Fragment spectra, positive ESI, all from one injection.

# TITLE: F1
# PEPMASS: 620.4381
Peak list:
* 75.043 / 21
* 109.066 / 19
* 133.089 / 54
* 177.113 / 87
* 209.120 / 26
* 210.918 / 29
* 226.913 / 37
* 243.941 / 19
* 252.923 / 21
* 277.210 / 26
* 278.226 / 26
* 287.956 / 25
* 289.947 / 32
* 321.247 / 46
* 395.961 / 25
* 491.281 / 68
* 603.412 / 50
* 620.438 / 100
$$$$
Tentative composition C32H62NO10+. Observed at 322 s.

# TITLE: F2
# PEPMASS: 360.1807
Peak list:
* 105.035 / 60 [C7H5O+]
* 106.037 / 9
* 121.104 / 13
* 123.117 / 8 [C9H15+]
* 136.961 / 12
* 153.130 / 10
* 163.077 / 100 [C10H11O2+ loss of C10H15NO3]
* 164.078 / 7
* 169.956 / 9
* 198.101 / 10
* 201.972 / 11
* 202.105 / 9
* 225.841 / 10
* 227.140 / 9
* 233.072 / 8
* 240.867 / 10
* 261.136 / 11 [C15H19NO3+•]
* 303.137 / 11
$$$$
Tentative composition C20H26NO5+. Observed at 318 s.
Chance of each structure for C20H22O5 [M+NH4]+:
- Di(propylene glycol) dibenzoate, CC(COCC(C)OC(=O)c1ccccc1)OC(=O)c1ccccc1 (0.30)
- 3-(2-benzoyloxypropoxy)propyl benzoate, CC(COCCCOC(=O)c1ccccc1)OC(=O)c1ccccc1 (0.04)
- other (0.66)

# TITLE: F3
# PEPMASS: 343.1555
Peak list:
* 97.102 / 14 [C7H13+]
* 105.033 / 53 [C7H5O+]
* 121.032 / 7
* 123.043 / 7 [C7H7O2+]
* 133.089 / 8
* 159.967 / 8
* 163.076 / 100 [C10H11O2+ loss of C10H12O3]
* 165.163 / 8
* 222.053 / 7
* 232.048 / 7
* 267.159 / 9
* 277.033 / 7
* 283.947 / 7
* 287.168 / 8
* 299.207 / 6
* 341.004 / 6
* 341.248 / 7
* 341.278 / 8
$$$$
Likely Di(propylene glycol) dibenzoate, CC(COCC(C)OC(=O)c1ccccc1)OC(=O)c1ccccc1 or a close isomer (C20H22O5, [M+H]+). Likely class: Benzene and substituted derivatives. Observed at 315 s.
Chance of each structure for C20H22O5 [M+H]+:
- Di(propylene glycol) dibenzoate, CC(COCC(C)OC(=O)c1ccccc1)OC(=O)c1ccccc1 (0.43)
- 3-(3-benzoyloxypropoxy)propyl benzoate, O=C(OCCCOCCCOC(=O)c1ccccc1)c1ccccc1 (0.09)
- 2-(2-benzoyloxypropoxy)propyl benzoate, CC(COC(=O)c1ccccc1)OCC(C)OC(=O)c1ccccc1 (0.09)
- other (0.39)

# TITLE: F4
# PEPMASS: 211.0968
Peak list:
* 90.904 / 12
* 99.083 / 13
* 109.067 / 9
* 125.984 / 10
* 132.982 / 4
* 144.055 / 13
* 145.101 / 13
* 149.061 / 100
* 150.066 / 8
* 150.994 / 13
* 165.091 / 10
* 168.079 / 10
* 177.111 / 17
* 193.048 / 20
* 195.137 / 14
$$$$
Tentative composition C11H15O4+. Observed at 313 s.

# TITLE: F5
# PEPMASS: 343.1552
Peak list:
* 80.939 / 5
* 105.032 / 37
* 109.104 / 4
* 139.006 / 6
* 142.966 / 4
* 143.052 / 4
* 149.061 / 6 [C9H9O2+ loss of C11H14O3]
* 149.939 / 4
* 163.077 / 100 [C10H11O2+ loss of C10H12O3]
* 163.112 / 4 [C11H15O+ loss of C9H8O4]
* 164.082 / 14
* 191.880 / 4
* 243.068 / 5
* 258.120 / 5
* 267.064 / 5
* 296.020 / 7
* 316.947 / 5
* 341.251 / 12
$$$$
Tentatively Di(propylene glycol) dibenzoate, CC(COCC(C)OC(=O)c1ccccc1)OC(=O)c1ccccc1 or a related isomer (C20H22O5, [M+H]+). A better scan would help confirm this. Observed at 314 s.
Chance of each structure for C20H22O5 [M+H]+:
- Di(propylene glycol) dibenzoate, CC(COCC(C)OC(=O)c1ccccc1)OC(=O)c1ccccc1 (0.39)
- 2-(2-benzoyloxypropoxy)propyl benzoate, CC(COC(=O)c1ccccc1)OCC(C)OC(=O)c1ccccc1 (0.07)
- 3-(3-benzoyloxypropoxy)propyl benzoate, O=C(OCCCOCCCOC(=O)c1ccccc1)c1ccccc1 (0.06)
- other (0.48)

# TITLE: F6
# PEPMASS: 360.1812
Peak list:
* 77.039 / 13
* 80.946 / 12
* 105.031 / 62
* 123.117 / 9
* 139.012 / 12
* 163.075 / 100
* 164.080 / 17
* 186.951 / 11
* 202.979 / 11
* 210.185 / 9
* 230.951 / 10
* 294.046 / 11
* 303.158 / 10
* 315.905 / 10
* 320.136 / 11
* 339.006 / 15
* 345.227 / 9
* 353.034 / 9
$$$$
Ion formula C20H26NO5+; adduct and structure open. Much of the strong signal is not assigned to this ion. Observed at 317 s.

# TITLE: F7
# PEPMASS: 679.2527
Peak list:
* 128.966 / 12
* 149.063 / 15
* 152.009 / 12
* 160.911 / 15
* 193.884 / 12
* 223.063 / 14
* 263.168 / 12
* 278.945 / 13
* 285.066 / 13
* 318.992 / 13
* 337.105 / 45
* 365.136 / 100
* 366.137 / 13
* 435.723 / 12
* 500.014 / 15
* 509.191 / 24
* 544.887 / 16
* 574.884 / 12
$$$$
Tentative composition C38H40NaO10+. This ion alone may not settle the call. Much of the strong signal is not assigned to this ion. Observed at 307 s.

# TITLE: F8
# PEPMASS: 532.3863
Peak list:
* 89.061 / 22
* 121.063 / 19
* 132.094 / 15 [C10H12+•]
* 133.087 / 68
* 160.988 / 21
* 177.111 / 32
* 233.189 / 27 [C16H25O+]
* 253.147 / 35 [C17H19NO+•]
* 277.211 / 36
* 278.225 / 15 [C18H30O2+•]
* 317.113 / 13
* 321.246 / 15
* 400.994 / 16
* 403.234 / 75 [C20H35O8+ loss of C8H19N]
* 471.341 / 16
* 515.359 / 100 [C28H51O8+ loss of NH3]
* 516.353 / 15 [C27H50NO8+ loss of CH4]
* 532.386 / 28 [C28H54NO8+ (precursor)]
$$$$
Tentative composition C28H54NO8+. Observed at 322 s.

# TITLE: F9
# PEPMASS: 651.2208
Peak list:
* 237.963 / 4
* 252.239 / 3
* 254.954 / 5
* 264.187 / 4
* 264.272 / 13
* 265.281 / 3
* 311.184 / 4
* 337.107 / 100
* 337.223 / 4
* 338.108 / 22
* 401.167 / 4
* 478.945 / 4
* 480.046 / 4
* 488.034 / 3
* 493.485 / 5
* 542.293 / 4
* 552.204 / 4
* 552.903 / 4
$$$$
Tentative composition C36H36NaO10+. Observed at 326 s.

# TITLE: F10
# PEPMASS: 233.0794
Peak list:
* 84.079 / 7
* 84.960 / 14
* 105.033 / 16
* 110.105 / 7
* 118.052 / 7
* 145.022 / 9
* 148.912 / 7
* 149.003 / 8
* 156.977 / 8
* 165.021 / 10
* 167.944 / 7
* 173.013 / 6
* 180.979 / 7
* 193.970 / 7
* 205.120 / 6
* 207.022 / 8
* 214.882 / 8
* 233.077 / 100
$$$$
Tentative composition C11H14NaO4+. A better scan would help confirm this. Observed at 325 s.

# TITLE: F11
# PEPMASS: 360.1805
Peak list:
* 85.075 / 8
* 105.034 / 45 [C7H5O+]
* 110.104 / 9
* 112.993 / 14
* 134.032 / 10
* 145.070 / 21
* 157.019 / 11
* 163.076 / 100 [C10H11O2+ loss of C10H15NO3]
* 164.084 / 13 [C10H12O2+•]
* 193.075 / 11
* 210.995 / 13
* 212.997 / 11
* 218.894 / 12
* 231.146 / 13
* 243.877 / 12
* 261.968 / 10
* 273.129 / 12
* 309.030 / 9
$$$$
Ion C20H26NO5+, likely [M+H]+ of C20H25NO5; structure open. Observed at 308 s.

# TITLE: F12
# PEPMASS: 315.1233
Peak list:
* 80.946 / 6
* 85.103 / 3
* 86.107 / 3
* 95.048 / 4
* 105.001 / 3
* 105.034 / 37 [C7H5O+]
* 141.130 / 4
* 149.060 / 100 [C9H9O2+ loss of C9H10O3]
* 150.061 / 16
* 150.141 / 2
* 155.146 / 2
* 177.958 / 2
* 186.927 / 3
* 201.917 / 3
* 219.109 / 3
* 221.013 / 2
* 224.935 / 3
* 247.248 / 3
$$$$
Tentatively Diethylene glycol dibenzoate, O=C(OCCOCCOC(=O)c1ccccc1)c1ccccc1 or a related isomer (C18H18O5, [M+H]+). A better scan would help confirm this. Observed at 327 s.
Chance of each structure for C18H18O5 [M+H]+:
- Diethylene glycol dibenzoate, O=C(OCCOCCOC(=O)c1ccccc1)c1ccccc1 (0.39)
- other (0.61)

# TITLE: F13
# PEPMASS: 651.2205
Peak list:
* 108.085 / 5
* 109.101 / 5 [C8H13+]
* 123.004 / 5 [C4H4NaO3+]
* 157.101 / 7 [C12H13+]
* 225.084 / 5
* 231.115 / 6
* 260.011 / 5
* 264.264 / 16
* 295.088 / 7
* 317.841 / 5
* 329.966 / 4
* 331.864 / 6
* 336.921 / 6
* 337.107 / 100
* 338.108 / 22
* 341.159 / 5
* 476.130 / 6
* 555.967 / 7
$$$$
Tentative composition C36H36NaO10+. A better scan would help confirm this. Observed at 325 s.

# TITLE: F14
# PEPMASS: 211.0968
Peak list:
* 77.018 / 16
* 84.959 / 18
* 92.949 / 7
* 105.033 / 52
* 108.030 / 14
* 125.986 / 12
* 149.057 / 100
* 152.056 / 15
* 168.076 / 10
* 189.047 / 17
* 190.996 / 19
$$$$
Tentative composition C11H15O4+. Much of the strong signal is not assigned to this ion. Observed at 312 s.

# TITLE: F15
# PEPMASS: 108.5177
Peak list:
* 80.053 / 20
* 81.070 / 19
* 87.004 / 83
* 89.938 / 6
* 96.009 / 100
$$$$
No confident formula. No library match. Observed at 327 s.

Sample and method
Instrument: maXis
Run details: run type: blank
Project: CMI - UVA Fecal Metabolomics 10.11.2018
Tags: CMI, GNPS, Fecal, Metabolomics
